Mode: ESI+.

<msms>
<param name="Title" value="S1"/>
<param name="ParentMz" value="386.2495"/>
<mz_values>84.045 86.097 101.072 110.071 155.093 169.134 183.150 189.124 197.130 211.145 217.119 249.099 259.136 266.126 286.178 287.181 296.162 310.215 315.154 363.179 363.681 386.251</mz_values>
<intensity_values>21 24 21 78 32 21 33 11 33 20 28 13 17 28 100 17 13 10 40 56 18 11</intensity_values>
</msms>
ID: Low-mass fragments fit 101.072 C4H9N2O+, 86.097 C5H12N+, 84.045 C4H6NO+. Often a marker: 86.097 (leucine or isoleucine immonium), 84.045 (glutamate or glutamine fragment); isomers are possible. Observed at 2.1 min.

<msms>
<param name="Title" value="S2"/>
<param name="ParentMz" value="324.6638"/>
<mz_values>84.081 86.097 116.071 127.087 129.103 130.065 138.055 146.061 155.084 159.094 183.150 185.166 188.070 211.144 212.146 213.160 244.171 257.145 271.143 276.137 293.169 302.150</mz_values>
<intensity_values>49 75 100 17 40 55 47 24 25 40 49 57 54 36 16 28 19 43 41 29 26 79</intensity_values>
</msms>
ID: Low-mass fragments fit 116.071 C5H10NO2+, 86.097 C5H12N+, 84.081 C5H10N+. Often a marker: 86.097 (leucine or isoleucine immonium), 84.081 (lysine or pipecolate immonium); isomers are possible. Observed at 2.1 min.

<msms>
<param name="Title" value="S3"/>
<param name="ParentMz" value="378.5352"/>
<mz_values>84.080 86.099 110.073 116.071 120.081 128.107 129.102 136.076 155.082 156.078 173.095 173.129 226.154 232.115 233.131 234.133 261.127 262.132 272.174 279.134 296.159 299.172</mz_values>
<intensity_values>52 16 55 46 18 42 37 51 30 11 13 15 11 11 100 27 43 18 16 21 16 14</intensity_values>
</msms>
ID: Low-mass fragments fit 116.071 C5H10NO2+, 84.080 C5H10N+. Often a marker: 84.080 (lysine or pipecolate immonium); isomers are possible. Observed at 2.1 min.

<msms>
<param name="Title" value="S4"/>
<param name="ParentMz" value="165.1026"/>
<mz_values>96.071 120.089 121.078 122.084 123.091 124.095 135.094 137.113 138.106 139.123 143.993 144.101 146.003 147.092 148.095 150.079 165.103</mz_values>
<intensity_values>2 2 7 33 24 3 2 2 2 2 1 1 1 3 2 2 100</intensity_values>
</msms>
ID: Ion C9H13N2O+, likely [M+H]+ of C9H12N2O; structure open. Class: Diazines. A better scan would help confirm this. Estimated probability 0.91. Observed at 2.0 min.
Peaks: 165.103 C9H13N2O+ (precursor); 147.092 C9H11N2+ (loss of H2O); 123.091 C7H11N2+ (loss of C2H2O)

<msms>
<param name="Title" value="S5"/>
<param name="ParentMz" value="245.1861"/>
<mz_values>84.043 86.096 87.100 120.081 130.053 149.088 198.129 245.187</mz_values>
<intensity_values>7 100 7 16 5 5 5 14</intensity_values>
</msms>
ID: Ion C12H25N2O3+, likely [M+H]+ of C12H24N2O3; structure open. Class: Carboxylic acids and derivatives. A better scan would help confirm this. Estimated probability 0.84. Observed at 2.0 min.
Candidates for C12H24N2O3 [M+H]+, with the chance of each: Leucylleucine, CC(C)CC(N)C(=O)NC(CC(C)C)C(=O)O, p=6%; H-Leu-Ile-OH, CCC(C)C(NC(=O)C(N)CC(C)C)C(=O)O, p=5%; other, p=89%
Peaks: 245.187 C12H25N2O3+ (precursor); 120.081 C8H10N+; 86.096 C5H12N+

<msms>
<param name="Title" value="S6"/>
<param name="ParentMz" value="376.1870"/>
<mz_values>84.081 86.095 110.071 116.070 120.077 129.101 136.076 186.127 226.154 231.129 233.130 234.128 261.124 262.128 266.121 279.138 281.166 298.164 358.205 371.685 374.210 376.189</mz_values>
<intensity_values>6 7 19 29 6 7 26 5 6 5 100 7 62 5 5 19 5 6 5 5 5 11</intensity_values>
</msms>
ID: Tentatively Pro-Tyr-Pro, O=C(NC(Cc1ccc(O)cc1)C(=O)N1CCCC1C(=O)O)C1CCCN1 or a related isomer (C19H25N3O5, [M+H]+). Estimated probability 0.50. Observed at 2.0 min.
Candidates for C19H25N3O5 [M+H]+, with the chance of each: Pro-Tyr-Pro, O=C(NC(Cc1ccc(O)cc1)C(=O)N1CCCC1C(=O)O)C1CCCN1, p=42%; Tyr-Pro-Pro, NC(Cc1ccc(O)cc1)C(=O)N1CCCC1C(=O)N1CCCC1C(=O)O, p=4%; other, p=54%
Peaks: 376.189 C19H26N3O5+ (precursor); 298.164 C15H24NO5+ (loss of C4H2N2); 281.166 C18H21N2O+ (loss of CH5NO4); 261.124 C14H17N2O3+; 234.128 C17H16N+; 233.130 C13H17N2O2+; 226.154 C11H20N3O2+; 186.127 C13H16N+; 136.076 C8H10NO+; 129.101 C6H13N2O+; 120.077 C3H10N3O2+; 116.070 C5H10NO2+; 110.071 C5H8N3+; 86.095 C5H12N+; 84.081 C5H10N+

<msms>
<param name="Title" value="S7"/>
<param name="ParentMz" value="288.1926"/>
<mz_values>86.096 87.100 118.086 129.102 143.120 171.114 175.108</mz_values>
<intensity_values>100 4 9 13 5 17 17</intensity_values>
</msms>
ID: Tentatively Ile-Gly-Val, CCC(C)C(N)C(=O)NCC(=O)NC(C(=O)O)C(C)C or a related isomer (C13H25N3O4, [M+H]+). Class: Polypeptides. Estimated probability 0.56. Observed at 2.0 min.
Candidates for C13H25N3O4 [M+H]+, with the chance of each: Ile-Gly-Val, CCC(C)C(N)C(=O)NCC(=O)NC(C(=O)O)C(C)C, p=56%; Leu-Gly-Val, CC(C)CC(N)C(=O)NCC(=O)NC(C(=O)O)C(C)C, p=6%; other, p=38%
Peaks: 175.108 C7H15N2O3+; 171.114 C8H15N2O2+; 129.102 C6H13N2O+; 118.086 C5H12NO2+; 86.096 C5H12N+

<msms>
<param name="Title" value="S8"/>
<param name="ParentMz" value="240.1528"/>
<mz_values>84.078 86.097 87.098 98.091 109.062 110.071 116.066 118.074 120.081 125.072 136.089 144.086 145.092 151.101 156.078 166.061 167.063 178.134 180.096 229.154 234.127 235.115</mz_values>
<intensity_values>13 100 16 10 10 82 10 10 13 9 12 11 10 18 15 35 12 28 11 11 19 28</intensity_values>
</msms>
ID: Low-mass fragments fit 86.097 C5H12N+. Often a marker: 86.097 (leucine or isoleucine immonium); isomers are possible. Observed at 2.0 min.

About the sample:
Species: Escherichia coli
Mass spectrometer: maXis 4G
Study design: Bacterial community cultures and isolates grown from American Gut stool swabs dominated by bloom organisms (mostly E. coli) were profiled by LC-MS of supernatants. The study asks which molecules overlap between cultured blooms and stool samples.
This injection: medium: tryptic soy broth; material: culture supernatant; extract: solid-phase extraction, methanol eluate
Study: AMG Bloom Attack
